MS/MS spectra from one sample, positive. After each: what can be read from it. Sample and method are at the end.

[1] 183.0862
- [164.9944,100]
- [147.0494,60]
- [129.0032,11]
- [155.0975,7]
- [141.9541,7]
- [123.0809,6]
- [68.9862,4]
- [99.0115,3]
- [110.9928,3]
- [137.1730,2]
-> Reads as siloxane background ion. A better scan would help confirm this. RT = 87.9 min Energy setting: 35.

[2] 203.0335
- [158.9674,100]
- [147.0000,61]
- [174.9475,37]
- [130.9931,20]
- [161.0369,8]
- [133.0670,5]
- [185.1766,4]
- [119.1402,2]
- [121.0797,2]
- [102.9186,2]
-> Reads as inorganic or metal-containing ion. A better scan would help confirm this. RT = 88.2 min Energy setting: 35.

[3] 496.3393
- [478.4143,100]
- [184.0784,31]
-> Best ion formula, uncertain: C24H51NO7P+. Some main peaks are unassigned, so the spectrum may be mixed. RT = 88.7 min Energy setting: 35.

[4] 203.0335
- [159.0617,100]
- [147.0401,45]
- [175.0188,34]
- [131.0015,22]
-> The ion is C11H7O4+. A better scan would help confirm this. Some main peaks are unassigned, so the spectrum may be mixed. RT = 87.0 min Energy setting: 35.

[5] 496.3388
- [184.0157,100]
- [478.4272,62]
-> Best ion formula, uncertain: C24H51NO7P+. A better scan would help confirm this. RT = 86.9 min Energy setting: 35.
Peak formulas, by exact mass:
  184.0157 C7H7NO3P+

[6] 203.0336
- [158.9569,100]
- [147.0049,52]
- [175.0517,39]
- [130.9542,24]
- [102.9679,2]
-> Best ion formula, uncertain: C11H7O4+. A better scan would help confirm this. Some main peaks are unassigned, so the spectrum may be mixed. RT = 86.6 min Energy setting: 35.

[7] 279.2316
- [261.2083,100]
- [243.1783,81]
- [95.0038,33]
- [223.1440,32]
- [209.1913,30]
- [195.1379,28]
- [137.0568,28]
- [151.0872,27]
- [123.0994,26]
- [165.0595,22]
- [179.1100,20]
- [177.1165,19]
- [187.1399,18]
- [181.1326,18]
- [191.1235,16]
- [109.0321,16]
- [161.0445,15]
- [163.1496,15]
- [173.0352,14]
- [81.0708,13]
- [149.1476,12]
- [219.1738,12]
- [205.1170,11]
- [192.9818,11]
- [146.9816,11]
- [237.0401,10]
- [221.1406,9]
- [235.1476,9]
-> Best ion formula, uncertain: C18H31O2+. Some main peaks are unassigned, so the spectrum may be mixed. RT = 88.0 min Energy setting: 35.

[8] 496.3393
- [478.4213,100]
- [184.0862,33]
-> Best ion formula, uncertain: C24H51NO7P+. A better scan would help confirm this. Some main peaks are unassigned, so the spectrum may be mixed. RT = 88.8 min Energy setting: 35.

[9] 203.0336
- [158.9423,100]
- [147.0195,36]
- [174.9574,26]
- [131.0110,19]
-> Best ion formula, uncertain: C11H7O4+. A better scan would help confirm this. Some main peaks are unassigned, so the spectrum may be mixed. RT = 87.4 min Energy setting: 35.

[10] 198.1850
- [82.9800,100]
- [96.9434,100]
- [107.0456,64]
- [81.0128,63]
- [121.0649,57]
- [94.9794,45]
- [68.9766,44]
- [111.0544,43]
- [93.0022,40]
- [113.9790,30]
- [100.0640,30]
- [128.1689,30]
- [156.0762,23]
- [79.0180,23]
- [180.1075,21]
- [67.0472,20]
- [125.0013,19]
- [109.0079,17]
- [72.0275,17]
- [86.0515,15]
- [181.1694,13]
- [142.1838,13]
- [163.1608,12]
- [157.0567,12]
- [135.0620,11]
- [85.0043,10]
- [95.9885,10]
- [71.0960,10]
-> Best ion formula, uncertain: C12H24NO+. Some main peaks are unassigned, so the spectrum may be mixed. RT = 87.5 min Energy setting: 35.

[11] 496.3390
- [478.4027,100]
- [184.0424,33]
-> Best ion formula, uncertain: C24H51NO7P+. A better scan would help confirm this. Some main peaks are unassigned, so the spectrum may be mixed. RT = 88.8 min Energy setting: 35.

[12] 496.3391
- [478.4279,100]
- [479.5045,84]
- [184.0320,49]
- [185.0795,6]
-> Best ion formula, uncertain: C24H51NO7P+. Some main peaks are unassigned, so the spectrum may be mixed. RT = 88.9 min Energy setting: 35.

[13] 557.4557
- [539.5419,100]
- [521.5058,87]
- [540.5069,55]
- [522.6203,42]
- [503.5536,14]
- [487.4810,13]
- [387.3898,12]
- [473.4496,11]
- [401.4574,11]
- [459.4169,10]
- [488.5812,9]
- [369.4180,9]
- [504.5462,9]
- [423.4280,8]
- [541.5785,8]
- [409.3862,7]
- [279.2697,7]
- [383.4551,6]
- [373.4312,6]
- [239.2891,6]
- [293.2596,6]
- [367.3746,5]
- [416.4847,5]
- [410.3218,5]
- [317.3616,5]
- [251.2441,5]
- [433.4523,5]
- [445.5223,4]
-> Best ion formula, uncertain: C36H61O4+. A better scan would help confirm this. Some main peaks are unassigned, so the spectrum may be mixed. RT = 87.9 min Energy setting: 35.

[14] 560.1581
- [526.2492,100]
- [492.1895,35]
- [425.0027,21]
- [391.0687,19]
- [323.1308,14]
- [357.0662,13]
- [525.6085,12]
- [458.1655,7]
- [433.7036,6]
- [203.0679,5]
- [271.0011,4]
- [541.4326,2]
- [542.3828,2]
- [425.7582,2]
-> Reads as multiply charged ion. Another ion of the same compound would help confirm this. The spectrum may be mixed. RT = 87.2 min Energy setting: 35.

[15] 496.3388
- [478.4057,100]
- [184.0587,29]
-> Best ion formula, uncertain: C24H51NO7P+. A better scan would help confirm this. Some main peaks are unassigned, so the spectrum may be mixed. RT = 89.2 min Energy setting: 35.

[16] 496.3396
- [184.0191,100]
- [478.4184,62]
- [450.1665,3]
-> Best ion formula, uncertain: C24H51NO7P+. A better scan would help confirm this. Some main peaks are unassigned, so the spectrum may be mixed. RT = 86.6 min Energy setting: 35.

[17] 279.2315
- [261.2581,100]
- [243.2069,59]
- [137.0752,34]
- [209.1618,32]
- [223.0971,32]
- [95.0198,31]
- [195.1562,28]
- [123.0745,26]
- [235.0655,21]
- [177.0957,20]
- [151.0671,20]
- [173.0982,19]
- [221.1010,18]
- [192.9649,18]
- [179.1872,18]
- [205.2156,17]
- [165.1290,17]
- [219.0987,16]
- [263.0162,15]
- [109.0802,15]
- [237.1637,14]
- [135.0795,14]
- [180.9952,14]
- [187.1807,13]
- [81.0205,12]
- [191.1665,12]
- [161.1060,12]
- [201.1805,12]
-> Best ion formula, uncertain: C18H31O2+. Some main peaks are unassigned, so the spectrum may be mixed. RT = 87.7 min Energy setting: 35.

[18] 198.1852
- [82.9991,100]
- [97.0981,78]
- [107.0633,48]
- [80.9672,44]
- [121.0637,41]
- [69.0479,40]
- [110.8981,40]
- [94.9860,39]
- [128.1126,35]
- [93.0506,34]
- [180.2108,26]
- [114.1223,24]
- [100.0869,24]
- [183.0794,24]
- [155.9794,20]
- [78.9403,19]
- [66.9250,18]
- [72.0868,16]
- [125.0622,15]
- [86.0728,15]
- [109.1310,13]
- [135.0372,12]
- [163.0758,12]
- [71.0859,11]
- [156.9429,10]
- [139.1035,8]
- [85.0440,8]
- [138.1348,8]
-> Best ion formula, uncertain: C12H24NO+. Some main peaks are unassigned, so the spectrum may be mixed. RT = 88.5 min Energy setting: 35.

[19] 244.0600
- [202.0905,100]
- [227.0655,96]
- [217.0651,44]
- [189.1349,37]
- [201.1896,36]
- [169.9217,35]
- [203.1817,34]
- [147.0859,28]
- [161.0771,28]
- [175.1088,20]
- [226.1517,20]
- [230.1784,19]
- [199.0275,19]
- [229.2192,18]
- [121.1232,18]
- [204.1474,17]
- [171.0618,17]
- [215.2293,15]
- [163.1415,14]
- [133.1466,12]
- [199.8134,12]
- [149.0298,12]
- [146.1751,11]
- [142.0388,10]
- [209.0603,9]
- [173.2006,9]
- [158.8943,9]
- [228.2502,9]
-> Best ion formula, uncertain: C13H10NO4+. Another ion of the same compound would help confirm this. Some main peaks are unassigned, so the spectrum may be mixed. RT = 87.1 min Energy setting: 35.

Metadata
Listed for the study as a whole: Petroselinum crispum, blank sample
Instrument: LTQ-FT (Thermo Fisher Scientific)
Sample: cultivar: Paramount; organism: Petroselinum crispum; treatment: cultivation shelf grown; tissue: shoot
Project: LC-MS analysis of parsley
